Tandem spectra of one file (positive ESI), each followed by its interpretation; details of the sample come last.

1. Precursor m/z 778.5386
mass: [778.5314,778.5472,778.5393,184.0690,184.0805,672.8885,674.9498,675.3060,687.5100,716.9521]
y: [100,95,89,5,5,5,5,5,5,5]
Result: Tentative composition C44H77NO8P+. Elutes at 5.4 min.

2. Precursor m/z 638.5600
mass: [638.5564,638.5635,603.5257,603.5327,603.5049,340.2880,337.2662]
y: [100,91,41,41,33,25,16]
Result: Reads as inorganic or metal-containing ion. Elutes at 12.6 min.

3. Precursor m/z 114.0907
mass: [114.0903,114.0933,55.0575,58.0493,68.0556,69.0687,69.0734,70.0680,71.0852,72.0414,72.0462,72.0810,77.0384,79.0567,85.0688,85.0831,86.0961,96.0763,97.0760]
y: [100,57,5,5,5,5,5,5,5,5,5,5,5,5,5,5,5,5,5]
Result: C6H12NO+; most likely C6H11NO as [M+H]+. No structure assigned. Elutes at 18.1 min.

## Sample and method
Species: Homo sapiens
Preparation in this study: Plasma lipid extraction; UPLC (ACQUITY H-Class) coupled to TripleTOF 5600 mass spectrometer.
Run details: material: plasma
Title: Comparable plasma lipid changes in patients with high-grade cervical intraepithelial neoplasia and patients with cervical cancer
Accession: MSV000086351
